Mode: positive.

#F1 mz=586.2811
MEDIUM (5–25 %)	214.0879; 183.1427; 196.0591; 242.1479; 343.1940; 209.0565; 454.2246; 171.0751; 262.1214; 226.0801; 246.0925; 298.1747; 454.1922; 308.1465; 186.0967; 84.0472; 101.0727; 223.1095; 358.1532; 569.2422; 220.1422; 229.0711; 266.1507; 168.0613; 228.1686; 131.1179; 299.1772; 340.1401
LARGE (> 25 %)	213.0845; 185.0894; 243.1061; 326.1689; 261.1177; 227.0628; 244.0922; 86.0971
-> C24H40N7O10+; most likely C24H39N7O10 as [M+H]+. No structure assigned. This scan alone may not settle the call. Estimated probability 0.90. Retention 132 s.
Peak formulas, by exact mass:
  m/z 340.1401 C16H22NO7+
  m/z 266.1507 C13H20N3O3+
  m/z 186.0967 C6H12N5O2+
  m/z 131.1179 C6H15N2O+
  m/z 86.0971 C5H12N+

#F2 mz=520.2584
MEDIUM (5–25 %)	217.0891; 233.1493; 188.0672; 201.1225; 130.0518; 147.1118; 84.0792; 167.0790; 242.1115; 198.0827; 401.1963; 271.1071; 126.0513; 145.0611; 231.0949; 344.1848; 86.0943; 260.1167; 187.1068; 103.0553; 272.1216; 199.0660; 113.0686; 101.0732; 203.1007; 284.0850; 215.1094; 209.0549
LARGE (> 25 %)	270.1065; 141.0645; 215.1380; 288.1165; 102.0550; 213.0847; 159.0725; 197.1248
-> C21H38N5O10+; most likely C21H37N5O10 as [M+H]+. No structure assigned. This scan alone may not settle the call. Estimated probability 0.76. Retention 150 s.
Peak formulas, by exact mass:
  m/z 233.1493 C10H21N2O4+
  m/z 231.0949 C4H15N4O7+
  m/z 215.1380 C10H19N2O3+
  m/z 209.0549 C9H9N2O4+
  m/z 201.1225 C9H17N2O3+
  m/z 197.1248 C5H17N4O4+
  m/z 188.0672 C6H10N3O4+
  m/z 187.1068 C8H15N2O3+
  m/z 147.1118 C6H15N2O2+
  m/z 145.0611 C5H9N2O3+
  m/z 103.0553 C8H7+
  m/z 102.0550 C4H8NO2+
  m/z 84.0792 C5H10N+

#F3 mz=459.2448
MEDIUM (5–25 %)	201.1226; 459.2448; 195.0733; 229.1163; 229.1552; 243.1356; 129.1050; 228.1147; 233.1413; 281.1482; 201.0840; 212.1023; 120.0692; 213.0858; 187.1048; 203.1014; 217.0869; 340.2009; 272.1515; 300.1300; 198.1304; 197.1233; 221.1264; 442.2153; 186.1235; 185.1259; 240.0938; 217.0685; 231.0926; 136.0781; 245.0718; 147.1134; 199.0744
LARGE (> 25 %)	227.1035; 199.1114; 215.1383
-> Tentative formulas, best first: C20H35N4O8+ (score 0.36, explains 92%). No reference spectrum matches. Retention 161 s.

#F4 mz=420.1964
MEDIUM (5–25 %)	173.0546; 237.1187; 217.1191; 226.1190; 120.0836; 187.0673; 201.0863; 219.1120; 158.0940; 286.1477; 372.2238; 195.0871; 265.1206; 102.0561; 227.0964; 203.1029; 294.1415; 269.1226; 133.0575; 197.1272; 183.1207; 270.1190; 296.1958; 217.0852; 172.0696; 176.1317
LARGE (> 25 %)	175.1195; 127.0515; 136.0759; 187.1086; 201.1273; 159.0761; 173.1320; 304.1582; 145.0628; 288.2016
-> Precursor loses C8H13NO5 to 217.1191. By mass alone: 102.0561 C4H8NO2+. No formula scored well. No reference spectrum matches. Retention 161 s.

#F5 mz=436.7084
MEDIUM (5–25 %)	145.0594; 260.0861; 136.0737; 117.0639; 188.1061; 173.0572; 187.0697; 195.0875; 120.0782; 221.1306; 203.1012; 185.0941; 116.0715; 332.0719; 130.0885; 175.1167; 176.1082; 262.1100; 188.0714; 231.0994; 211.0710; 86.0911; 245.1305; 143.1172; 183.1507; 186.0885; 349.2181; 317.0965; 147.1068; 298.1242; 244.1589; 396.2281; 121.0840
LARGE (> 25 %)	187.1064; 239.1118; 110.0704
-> By mass alone: 145.0594 C5H9N2O3+, 116.0715 C5H10NO2+. No formula scored well. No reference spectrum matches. Retention 165 s.

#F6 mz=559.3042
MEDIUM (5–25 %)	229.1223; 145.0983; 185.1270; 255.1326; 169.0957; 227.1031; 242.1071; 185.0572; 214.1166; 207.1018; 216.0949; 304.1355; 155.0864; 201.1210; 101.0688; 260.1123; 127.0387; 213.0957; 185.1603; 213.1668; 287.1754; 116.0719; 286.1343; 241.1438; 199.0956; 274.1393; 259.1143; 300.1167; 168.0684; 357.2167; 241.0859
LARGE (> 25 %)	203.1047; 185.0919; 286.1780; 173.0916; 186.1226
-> Best ion formula, uncertain: C24H43N6O9+. The call may need more than this one scan. Estimated probability 0.53. Retention 165 s.
Peak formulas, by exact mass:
  m/z 287.1754 C17H23N2O2+
  m/z 274.1393 C11H20N3O5+
  m/z 242.1071 C5H16N5O6+
  m/z 241.0859 C15H13O3+
  m/z 229.1223 C15H17O2+
  m/z 207.1018 C12H15O3+
  m/z 185.0919 C8H13N2O3+
  m/z 173.0916 C7H13N2O3+
  m/z 155.0864 C12H11+
  m/z 145.0983 C6H13N2O2+
  m/z 127.0387 C6H7O3+
  m/z 116.0719 C5H10NO2+

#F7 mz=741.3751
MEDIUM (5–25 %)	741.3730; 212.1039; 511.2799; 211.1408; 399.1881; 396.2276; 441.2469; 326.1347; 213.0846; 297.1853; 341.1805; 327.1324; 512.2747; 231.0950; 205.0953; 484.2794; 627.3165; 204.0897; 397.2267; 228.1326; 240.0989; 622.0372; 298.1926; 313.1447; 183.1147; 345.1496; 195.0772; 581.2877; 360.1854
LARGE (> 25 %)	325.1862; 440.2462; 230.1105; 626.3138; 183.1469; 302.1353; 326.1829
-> Best ion formula, uncertain: C32H53N8O12+. Estimated probability 0.70. Retention 186 s.
Peak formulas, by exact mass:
  m/z 741.3730 precursor
  m/z 298.1926 C18H24N3O+
  m/z 212.1039 C9H14N3O3+
  m/z 195.0772 C9H11N2O3+
  m/z 183.1147 C9H15N2O2+

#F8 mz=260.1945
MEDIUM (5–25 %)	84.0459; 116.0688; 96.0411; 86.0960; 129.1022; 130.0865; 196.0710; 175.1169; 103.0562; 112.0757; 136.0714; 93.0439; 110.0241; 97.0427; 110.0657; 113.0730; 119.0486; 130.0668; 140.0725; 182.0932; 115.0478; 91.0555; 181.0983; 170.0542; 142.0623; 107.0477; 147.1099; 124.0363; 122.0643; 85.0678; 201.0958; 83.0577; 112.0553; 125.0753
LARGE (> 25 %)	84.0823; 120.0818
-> By mass alone: 86.0960 C5H12N+. Commonly read as 86.0960 (leucine or isoleucine immonium), though other structures fit. No formula scored well. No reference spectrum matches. Retention 221 s.

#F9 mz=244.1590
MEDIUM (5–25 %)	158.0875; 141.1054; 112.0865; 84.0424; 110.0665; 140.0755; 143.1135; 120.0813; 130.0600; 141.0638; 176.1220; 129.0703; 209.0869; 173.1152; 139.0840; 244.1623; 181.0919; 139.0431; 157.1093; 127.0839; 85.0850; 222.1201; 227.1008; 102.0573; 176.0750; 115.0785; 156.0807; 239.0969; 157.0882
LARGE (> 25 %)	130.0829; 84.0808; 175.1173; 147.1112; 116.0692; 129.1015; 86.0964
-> By mass alone: 147.1112 C6H15N2O2+, 86.0964 C5H12N+, 84.0808 C5H10N+. Commonly read as 86.0964 (leucine or isoleucine immonium), 84.0808 (lysine or pipecolate immonium), though other structures fit. No formula scored well. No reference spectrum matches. Retention 222 s.

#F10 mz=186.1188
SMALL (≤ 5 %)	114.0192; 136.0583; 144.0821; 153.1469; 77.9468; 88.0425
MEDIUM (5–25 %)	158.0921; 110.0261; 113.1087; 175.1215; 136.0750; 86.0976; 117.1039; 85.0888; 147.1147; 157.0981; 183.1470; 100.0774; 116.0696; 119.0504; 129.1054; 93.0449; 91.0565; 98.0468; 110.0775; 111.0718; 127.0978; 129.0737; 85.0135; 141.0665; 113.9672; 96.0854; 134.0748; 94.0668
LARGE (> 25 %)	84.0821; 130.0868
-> By mass alone: 113.1087 C6H13N2+. No formula scored well. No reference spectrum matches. Retention 222 s.

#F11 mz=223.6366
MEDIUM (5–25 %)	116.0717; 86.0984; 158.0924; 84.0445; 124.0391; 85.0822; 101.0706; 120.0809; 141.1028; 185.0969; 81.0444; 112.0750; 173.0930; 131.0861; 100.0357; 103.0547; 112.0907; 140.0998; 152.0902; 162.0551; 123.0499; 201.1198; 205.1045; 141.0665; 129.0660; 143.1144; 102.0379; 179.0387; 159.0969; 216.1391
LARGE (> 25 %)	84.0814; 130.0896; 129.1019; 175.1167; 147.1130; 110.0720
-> No formula scored well. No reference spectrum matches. Retention 222 s.

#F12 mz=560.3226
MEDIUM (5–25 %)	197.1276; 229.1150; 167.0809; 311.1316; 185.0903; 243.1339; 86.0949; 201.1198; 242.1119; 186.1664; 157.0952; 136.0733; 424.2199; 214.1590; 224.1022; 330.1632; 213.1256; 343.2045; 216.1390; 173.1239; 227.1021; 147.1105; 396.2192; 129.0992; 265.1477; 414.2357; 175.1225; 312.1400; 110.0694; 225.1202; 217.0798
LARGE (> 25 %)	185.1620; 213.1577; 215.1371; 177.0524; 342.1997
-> Best ion formula, uncertain: C25H46N5O9+. The call may need more than this one scan. Estimated probability 0.67. Retention 226 s.
Peak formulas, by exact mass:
  m/z 312.1400 C10H22N3O8+
  m/z 311.1316 C12H23O9+
  m/z 243.1339 C11H19N2O4+
  m/z 229.1150 C5H17N4O6+
  m/z 227.1021 C10H15N2O4+
  m/z 225.1202 C6H17N4O5+
  m/z 224.1022 C10H14N3O3+
  m/z 197.1276 C10H17N2O2+
  m/z 177.0524 C5H9N2O5+
  m/z 175.1225 C11H15N2+
  m/z 167.0809 C8H11N2O2+
  m/z 86.0949 C5H12N+

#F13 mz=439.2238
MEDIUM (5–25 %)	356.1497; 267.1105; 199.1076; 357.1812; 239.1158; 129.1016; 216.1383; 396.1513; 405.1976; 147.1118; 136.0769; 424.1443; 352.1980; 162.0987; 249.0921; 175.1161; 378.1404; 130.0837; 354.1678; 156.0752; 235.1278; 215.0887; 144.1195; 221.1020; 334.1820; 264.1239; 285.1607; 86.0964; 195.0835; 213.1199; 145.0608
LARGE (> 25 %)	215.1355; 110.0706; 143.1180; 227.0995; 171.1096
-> By mass alone: 147.1118 C6H15N2O2+, 86.0964 C5H12N+. No formula scored well. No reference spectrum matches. Retention 230 s.

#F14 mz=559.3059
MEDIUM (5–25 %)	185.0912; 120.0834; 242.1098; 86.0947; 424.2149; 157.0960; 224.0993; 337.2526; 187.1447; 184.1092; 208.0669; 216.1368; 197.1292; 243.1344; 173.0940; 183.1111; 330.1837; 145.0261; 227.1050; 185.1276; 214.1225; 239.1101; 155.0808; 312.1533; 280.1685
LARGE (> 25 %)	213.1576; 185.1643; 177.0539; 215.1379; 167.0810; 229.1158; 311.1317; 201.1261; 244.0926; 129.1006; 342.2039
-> No formula scored well. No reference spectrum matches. Retention 230 s.

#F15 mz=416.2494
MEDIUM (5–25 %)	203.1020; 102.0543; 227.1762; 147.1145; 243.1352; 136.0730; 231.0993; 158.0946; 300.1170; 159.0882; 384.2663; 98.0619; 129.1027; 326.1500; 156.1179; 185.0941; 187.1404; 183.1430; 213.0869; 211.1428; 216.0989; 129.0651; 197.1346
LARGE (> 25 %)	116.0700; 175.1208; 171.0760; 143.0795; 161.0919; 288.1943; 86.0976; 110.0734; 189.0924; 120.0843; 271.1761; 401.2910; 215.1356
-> By mass alone: 116.0700 C5H10NO2+, 102.0543 C4H8NO2+, 86.0976 C5H12N+. Commonly read as 86.0976 (leucine or isoleucine immonium), though other structures fit. No formula scored well. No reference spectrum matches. Retention 251 s.

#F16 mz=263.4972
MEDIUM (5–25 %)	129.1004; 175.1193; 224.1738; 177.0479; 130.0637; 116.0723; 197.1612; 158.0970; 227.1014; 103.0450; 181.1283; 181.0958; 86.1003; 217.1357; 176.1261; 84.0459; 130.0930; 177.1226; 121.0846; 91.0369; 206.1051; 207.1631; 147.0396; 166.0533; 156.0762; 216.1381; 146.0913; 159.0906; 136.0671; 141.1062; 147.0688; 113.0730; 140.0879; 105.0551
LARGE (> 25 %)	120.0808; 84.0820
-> No formula scored well. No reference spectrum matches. Retention 258 s.

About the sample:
Species: Mus musculus
MS platform: maXis
Run details: background: antibiotic treated (ampicillin, vancomycin, neomycin, metronidazole); method: C18 reverse phase, ESI positive, maXis Impact HD; health: healthy; material: ileum; extract: methanol-water (7:3); treatment: vehicle gavage
Title: Antibiotic Mice All Tissue
